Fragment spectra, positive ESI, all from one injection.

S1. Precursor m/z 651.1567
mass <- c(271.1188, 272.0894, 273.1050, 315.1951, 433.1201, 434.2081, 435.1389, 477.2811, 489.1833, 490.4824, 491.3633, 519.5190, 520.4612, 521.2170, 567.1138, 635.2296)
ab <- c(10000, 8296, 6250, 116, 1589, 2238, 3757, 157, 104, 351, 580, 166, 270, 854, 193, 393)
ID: Tentative formulas, best first: C21H37N2O17P2+ (82% of fragment height). RT = 46.8 min CE 35.

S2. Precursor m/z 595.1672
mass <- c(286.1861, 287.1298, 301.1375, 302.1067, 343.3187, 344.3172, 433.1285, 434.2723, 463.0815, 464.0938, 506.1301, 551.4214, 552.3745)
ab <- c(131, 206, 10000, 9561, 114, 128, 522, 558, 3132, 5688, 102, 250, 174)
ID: Ion formula C27H31O15+; adduct and structure open. A better scan would help confirm this. RT = 46.7 min CE 35.

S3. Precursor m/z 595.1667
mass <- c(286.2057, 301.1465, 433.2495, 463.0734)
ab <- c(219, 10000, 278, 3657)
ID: Ion formula C27H31O15+; adduct and structure open. A better scan would help confirm this. RT = 46.6 min CE 35.

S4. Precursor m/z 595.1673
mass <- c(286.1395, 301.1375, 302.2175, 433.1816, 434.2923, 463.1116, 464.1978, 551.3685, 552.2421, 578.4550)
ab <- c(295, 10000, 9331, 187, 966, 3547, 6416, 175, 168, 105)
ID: Ion formula C27H31O15+; adduct and structure open. A better scan would help confirm this. Much of the strong signal is not assigned to this ion. RT = 46.6 min CE 35.

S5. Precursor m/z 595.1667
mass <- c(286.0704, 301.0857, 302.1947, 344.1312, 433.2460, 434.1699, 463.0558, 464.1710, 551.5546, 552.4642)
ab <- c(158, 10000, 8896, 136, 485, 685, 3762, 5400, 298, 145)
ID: Ion formula C27H31O15+; adduct and structure open. A better scan would help confirm this. RT = 46.6 min CE 35.

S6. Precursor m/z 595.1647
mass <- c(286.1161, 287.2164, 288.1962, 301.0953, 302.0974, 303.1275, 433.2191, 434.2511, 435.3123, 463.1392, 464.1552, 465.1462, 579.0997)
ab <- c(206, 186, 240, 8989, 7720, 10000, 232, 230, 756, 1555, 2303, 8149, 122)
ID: Best ion formula, uncertain: C27H31O15+. A better scan would help confirm this. RT = 46.3 min CE 35.

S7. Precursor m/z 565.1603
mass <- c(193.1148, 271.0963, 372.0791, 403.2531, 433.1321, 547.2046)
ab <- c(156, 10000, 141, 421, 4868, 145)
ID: Tentative formulas, best first: C32H25N2O8+ (80% of fragment height). RT = 46.4 min CE 35.

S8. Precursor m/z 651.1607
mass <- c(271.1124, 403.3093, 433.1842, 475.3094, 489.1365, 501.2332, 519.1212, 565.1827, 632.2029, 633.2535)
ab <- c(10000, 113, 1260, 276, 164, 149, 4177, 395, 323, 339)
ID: Tentative formulas, best first: C32H33ClNaO11+ (75% of fragment height). RT = 46.5 min CE 35.

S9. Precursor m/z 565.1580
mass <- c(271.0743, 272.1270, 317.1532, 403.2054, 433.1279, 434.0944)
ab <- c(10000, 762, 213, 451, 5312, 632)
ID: Best ion formula, uncertain: C26H29O14+. A better scan would help confirm this. RT = 46.6 min CE 35.
Ranked candidates: Apiin, O=c1cc(-c2ccc(O)cc2)oc2cc(OC3OC(CO)C(O)C(O)C3OC3OCC(O)(CO)C3O)cc(O)c12 as [M+H]+ (0.19); Pelargonidin 3-lathyroside, OCC1OC(Oc2cc3c(O)cc(O)cc3[o+]c2-c2ccc(O)cc2)C(OC2OCC(O)C(O)C2O)C(O)C1O as [M]+ (0.03); none of these (0.78)
Assigned peaks: 433.1279: C25H21O7+; 271.0743: C19H11O2+

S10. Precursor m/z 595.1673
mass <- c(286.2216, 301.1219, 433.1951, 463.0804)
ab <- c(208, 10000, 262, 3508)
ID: Best ion formula, uncertain: C27H31O15+. A better scan would help confirm this. RT = 46.6 min CE 35.
Assigned peaks: 301.1219: C21H17O2+

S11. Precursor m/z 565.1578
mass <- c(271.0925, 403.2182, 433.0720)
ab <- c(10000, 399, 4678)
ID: Best ion formula, uncertain: C26H29O14+. A better scan would help confirm this. Much of the strong signal is not assigned to this ion. RT = 46.8 min CE 35.

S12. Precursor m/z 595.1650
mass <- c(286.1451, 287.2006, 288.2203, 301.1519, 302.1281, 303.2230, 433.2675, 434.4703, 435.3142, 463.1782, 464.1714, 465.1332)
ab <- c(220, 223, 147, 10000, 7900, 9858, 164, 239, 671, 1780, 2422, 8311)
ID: Best ion formula, uncertain: C27H31O15+. A better scan would help confirm this. RT = 46.3 min CE 35.

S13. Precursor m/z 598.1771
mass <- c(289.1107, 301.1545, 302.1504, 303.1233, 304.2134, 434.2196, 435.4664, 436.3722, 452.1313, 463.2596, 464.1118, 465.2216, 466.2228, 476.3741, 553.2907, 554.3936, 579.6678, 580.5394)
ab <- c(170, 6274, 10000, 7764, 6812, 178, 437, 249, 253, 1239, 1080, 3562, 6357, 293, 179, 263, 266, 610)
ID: Tentative formulas, best first: C18H38N3O15P2+ (77% of fragment height). RT = 46.3 min CE 35.

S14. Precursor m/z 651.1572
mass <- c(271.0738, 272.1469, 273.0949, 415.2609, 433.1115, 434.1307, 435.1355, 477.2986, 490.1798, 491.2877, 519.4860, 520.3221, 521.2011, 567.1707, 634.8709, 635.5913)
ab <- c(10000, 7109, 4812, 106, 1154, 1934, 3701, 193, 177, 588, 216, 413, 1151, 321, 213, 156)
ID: Tentative formulas, best first: C37H26F3N2O4S+ (81% of fragment height). RT = 46.7 min CE 35.

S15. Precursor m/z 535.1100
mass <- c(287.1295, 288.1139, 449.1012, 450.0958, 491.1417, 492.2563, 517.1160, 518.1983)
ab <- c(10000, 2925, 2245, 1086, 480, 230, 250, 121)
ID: Tentative formulas, best first: C31H20FN2O4S+ (86% of fragment height). RT = 46.7 min CE 35.

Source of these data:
Listed for the study as a whole: Petroselinum crispum, blank sample
Acquired on: LTQ-FT (Thermo Fisher Scientific)
Sample: treatment: cultivation shelf grown; tissue: shoot; cultivar: Paramount
Data set: LC-MS analysis of parsley
